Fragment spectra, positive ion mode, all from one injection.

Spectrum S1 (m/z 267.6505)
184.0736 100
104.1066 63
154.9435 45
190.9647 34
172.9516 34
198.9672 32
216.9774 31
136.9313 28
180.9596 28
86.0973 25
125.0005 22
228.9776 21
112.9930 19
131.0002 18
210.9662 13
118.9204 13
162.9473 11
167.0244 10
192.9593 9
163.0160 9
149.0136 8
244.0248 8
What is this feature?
No annotation. RT = 6.5 min

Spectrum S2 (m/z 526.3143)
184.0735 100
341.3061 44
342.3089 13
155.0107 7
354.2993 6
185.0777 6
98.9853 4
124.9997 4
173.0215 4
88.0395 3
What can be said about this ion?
Assigned ions: 341.3061 C21H41O3+, 184.0735 C5H15NO4P+. A weak lead: LPS 18:0, C24H48NO9P, [M+H]+. Estimated probability 0.57. RT = 6.9 min

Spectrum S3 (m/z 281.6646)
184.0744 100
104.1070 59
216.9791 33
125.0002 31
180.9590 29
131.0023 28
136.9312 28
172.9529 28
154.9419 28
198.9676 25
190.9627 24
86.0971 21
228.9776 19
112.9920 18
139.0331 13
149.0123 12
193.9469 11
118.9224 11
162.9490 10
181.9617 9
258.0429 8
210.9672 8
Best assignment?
No confident match or formula. RT = 7.0 min

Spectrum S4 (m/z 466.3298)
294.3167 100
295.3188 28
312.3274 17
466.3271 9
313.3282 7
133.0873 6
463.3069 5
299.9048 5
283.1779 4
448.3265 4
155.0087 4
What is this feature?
Likely the lipid LPE O-18:1 (C23H48NO6P, [M+H]+). This scan alone may not settle the call. Estimated probability 0.84. RT = 7.2 min

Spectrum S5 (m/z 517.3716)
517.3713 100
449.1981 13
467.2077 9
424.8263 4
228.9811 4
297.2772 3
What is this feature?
Best ion formula, uncertain: C26H54NaO8+. This ion alone may not settle the call. RT = 7.2 min

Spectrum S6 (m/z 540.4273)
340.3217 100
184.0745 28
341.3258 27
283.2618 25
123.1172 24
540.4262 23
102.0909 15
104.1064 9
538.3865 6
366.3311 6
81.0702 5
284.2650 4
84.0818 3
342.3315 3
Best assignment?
C31H58NO6+; most likely C31H57NO6 as [M+H]+. No structure assigned. Class: Fatty Acyls. This scan alone may not settle the call. Estimated probability 0.76. RT = 7.4 min.
Structure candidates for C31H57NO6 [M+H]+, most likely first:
- 0.18 CCCCCCCCCCCCCCCC(=O)OCCN1C(C)(C)CC(OC(=O)CCC(=O)O)CC1(C)C (in silico)
- 0.82 something else

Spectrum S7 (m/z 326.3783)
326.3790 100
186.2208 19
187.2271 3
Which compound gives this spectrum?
Composition C22H48N+; not identified further. This scan alone may not settle the call. RT = 7.4 min

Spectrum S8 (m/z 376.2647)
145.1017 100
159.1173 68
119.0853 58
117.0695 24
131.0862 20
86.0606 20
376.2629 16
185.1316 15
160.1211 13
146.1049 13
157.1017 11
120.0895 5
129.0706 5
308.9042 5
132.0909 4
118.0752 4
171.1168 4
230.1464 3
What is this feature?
Main product ions: 159.1173 C12H15+, 145.1017 C11H13+, 119.0853 C9H11+. C26H34NO+; most likely C26H33NO as [M+H]+. No structure assigned. Estimated probability 0.88. RT = 7.5 min

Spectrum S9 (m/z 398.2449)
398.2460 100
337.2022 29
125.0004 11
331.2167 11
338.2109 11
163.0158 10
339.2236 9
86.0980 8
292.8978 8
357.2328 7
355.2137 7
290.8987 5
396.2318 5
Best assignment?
Composition C26H33NNaO+; not identified further. This ion alone may not settle the call. RT = 7.5 min

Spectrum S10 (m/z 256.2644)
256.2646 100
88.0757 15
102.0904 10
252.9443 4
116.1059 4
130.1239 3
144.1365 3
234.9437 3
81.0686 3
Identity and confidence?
Composition C16H34NO+; not identified further. This scan alone may not settle the call. RT = 7.7 min

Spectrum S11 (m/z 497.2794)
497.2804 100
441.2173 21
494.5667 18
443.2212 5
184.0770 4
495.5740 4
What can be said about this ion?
Best ion formula, uncertain: C24H41N4O5S+. This scan alone may not settle the call. RT = 7.8 min

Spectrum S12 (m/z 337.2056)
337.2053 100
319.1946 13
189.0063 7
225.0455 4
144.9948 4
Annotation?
Best ion formula, uncertain: C19H30ClN2O+. This scan alone may not settle the call. RT = 8.0 min

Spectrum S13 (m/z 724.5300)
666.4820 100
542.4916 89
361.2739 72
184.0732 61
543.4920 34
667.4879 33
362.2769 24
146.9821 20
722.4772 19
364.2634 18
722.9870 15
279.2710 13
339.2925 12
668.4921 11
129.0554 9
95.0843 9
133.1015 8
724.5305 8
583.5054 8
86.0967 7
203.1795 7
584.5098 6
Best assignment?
Composition C41H75NO7P+; not identified further. RT = 8.2 min

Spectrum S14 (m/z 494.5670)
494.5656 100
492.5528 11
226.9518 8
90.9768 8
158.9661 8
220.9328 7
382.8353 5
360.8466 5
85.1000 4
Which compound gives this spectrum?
Reads as inorganic or metal-containing ion. Estimated probability 0.80. RT = 9.1 min

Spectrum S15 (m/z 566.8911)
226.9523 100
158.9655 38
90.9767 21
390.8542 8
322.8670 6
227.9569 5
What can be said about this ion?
Reads as inorganic or metal-containing ion. Estimated probability 0.80. RT = 9.2 min

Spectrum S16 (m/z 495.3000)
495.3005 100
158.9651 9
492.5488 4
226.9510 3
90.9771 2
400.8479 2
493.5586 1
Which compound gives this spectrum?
Composition C29H45NaO3P+; not identified further. This ion alone may not settle the call. RT = 9.2 min

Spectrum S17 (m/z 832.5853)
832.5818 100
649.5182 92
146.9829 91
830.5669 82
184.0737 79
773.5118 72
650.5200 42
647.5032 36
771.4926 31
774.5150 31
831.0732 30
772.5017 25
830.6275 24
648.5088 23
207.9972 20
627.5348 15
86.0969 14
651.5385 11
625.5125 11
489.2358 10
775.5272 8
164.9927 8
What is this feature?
Mass differences fit C3H9N to 773.5118. RT = 9.4 min

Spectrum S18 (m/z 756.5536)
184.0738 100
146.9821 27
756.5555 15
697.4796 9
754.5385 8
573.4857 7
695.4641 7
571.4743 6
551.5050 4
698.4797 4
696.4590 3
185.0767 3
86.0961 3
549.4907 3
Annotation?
Assigned ions: 697.4796 C39H70O8P+, 184.0738 C5H15NO4P+. C42H79NO8P+; most likely C42H78NO8P as [M+H]+. No structure assigned. Class: Glycerophospholipids. Estimated probability 0.87. RT = 9.5 min

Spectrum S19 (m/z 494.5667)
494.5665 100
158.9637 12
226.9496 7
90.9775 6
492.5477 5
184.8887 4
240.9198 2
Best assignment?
Best ion formula, uncertain: C34H72N+. This scan alone may not settle the call. RT = 9.6 min

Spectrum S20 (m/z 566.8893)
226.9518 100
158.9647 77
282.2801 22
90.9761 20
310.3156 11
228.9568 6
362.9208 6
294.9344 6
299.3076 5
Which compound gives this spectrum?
Reads as salt cluster ion (C8O8F12Na5+). Estimated probability 0.82. RT = 9.7 min

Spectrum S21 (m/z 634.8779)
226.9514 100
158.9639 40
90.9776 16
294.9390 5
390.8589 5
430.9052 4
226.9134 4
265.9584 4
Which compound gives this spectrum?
Reads as inorganic or metal-containing ion. Estimated probability 0.80. RT = 9.7 min

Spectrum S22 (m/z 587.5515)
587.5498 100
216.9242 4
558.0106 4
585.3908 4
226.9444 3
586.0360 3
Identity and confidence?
Reads as inorganic or metal-containing ion. This scan alone may not settle the call. Estimated probability 0.78. RT = 9.8 min

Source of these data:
Source: Mus musculus
Instrument: impact
Preparation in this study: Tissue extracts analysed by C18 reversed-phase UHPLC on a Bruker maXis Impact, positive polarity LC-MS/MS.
Method: C18 RP-UHPLC positive maXis Impact
Treatment: Candida colonization
Material: vagina
MassIVE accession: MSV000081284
